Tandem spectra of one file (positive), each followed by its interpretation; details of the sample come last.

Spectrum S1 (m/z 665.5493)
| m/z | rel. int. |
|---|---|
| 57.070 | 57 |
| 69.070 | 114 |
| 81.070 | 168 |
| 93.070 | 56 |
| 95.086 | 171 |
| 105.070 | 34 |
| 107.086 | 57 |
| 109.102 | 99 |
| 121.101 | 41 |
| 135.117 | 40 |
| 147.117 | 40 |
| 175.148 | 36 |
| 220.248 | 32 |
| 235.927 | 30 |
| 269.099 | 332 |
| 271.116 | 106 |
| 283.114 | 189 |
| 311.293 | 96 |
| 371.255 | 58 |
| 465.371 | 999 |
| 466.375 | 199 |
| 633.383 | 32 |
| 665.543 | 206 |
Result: Small ions: 109.102 C8H13+, 107.086 C8H11+, 95.086 C7H11+, 93.070 C7H9+, 81.070 C6H9+, 69.070 C5H9+, 57.070 C4H9+. Eluted at 10.4 min.

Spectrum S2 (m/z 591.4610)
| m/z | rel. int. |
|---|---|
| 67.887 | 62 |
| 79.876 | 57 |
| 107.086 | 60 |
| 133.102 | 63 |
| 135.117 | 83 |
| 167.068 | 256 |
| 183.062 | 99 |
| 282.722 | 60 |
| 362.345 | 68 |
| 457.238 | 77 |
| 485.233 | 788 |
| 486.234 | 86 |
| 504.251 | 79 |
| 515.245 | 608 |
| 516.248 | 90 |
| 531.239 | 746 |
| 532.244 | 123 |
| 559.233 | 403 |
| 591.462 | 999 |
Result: Small ions: 107.086 C8H11+. Eluted at 9.8 min.

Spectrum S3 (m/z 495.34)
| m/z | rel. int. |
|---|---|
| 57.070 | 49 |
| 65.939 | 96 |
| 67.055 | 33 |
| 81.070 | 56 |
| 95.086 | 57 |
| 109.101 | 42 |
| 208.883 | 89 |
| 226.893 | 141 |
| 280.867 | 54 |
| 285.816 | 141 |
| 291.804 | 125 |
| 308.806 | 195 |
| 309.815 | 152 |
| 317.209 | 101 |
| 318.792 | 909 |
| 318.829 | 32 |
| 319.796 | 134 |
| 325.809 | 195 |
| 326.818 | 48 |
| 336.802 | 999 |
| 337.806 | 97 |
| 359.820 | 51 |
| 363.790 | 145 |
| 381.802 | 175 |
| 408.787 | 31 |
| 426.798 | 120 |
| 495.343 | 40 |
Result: Small ions: 95.086 C7H11+, 81.070 C6H9+. Eluted at 10.7 min.

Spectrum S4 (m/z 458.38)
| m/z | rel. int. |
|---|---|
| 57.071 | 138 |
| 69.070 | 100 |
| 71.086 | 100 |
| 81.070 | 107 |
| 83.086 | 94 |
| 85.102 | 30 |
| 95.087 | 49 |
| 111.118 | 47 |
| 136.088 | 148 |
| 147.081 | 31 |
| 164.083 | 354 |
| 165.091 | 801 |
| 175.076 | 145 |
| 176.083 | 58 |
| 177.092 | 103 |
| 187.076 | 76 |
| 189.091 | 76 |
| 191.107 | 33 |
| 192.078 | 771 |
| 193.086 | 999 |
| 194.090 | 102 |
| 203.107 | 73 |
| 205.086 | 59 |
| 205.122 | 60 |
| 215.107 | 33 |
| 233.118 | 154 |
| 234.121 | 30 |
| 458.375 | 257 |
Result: Small ions: 83.086 C6H11+, 81.070 C6H9+, 71.086 C5H11+, 69.070 C5H9+, 57.071 C4H9+. Eluted at 9.3 min.

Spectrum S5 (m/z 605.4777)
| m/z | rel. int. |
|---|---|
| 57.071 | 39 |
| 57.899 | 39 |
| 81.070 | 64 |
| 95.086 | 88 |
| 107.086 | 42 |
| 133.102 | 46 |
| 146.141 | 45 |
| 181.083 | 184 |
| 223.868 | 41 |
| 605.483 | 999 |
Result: Small ions: 146.141 C5H16N5+, 107.086 C8H11+, 95.086 C7H11+, 81.070 C6H9+, 57.071 C4H9+. Eluted at 9.9 min.

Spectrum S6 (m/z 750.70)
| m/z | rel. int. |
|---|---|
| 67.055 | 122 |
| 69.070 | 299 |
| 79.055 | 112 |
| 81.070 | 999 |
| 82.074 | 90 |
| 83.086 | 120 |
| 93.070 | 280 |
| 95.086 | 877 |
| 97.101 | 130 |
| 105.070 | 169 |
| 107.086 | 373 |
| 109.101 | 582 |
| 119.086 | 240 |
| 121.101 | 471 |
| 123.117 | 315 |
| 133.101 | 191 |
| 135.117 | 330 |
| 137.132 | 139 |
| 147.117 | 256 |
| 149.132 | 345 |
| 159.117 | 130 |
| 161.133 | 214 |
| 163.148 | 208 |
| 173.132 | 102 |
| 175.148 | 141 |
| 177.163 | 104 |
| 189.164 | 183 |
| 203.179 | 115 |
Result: Small ions: 173.132 C13H17+, 163.148 C12H19+, 161.133 C12H17+, 159.117 C12H15+, 149.132 C11H17+, 147.117 C11H15+, 137.132 C10H17+, 123.117 C9H15+, 119.086 C9H11+, 109.101 C8H13+, 107.086 C8H11+, 105.070 C8H9+, 97.101 C7H13+, 95.086 C7H11+, 93.070 C7H9+, 83.086 C6H11+, 81.070 C6H9+, 79.055 C6H7+, 69.070 C5H9+, 67.055 C5H7+. Eluted at 9.3 min.

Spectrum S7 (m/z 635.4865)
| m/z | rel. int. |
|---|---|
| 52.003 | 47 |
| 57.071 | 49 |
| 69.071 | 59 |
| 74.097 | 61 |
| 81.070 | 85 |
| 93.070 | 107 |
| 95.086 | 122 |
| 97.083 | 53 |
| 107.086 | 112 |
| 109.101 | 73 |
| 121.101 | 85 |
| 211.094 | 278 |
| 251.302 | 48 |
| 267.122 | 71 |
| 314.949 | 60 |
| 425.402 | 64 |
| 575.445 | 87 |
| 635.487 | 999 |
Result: Small ions: 109.101 C8H13+, 107.086 C8H11+, 95.086 C7H11+, 93.070 C7H9+, 81.070 C6H9+, 74.097 C4H12N+, 69.071 C5H9+, 57.071 C4H9+. Eluted at 9.7 min.

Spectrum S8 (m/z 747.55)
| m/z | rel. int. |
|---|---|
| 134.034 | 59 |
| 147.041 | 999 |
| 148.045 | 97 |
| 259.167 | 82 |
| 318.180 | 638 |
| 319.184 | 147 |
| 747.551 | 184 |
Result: Unknown. Eluted at 9.7 min.

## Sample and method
Species: Euphorbiaceae
MS platform: Q-Exactive Plus
Preparation in this study: Crude EtOAc extracts of plant material; Q-Exactive Plus, data-dependent MS2, positive ionisation mode.
Material: plant crude extract
Setting: New Caledonia
Extract: ethyl acetate
Method: Q-Exactive Plus, ddMS2, positive mode
Project: New Caledonian Euphorbiaceae part1
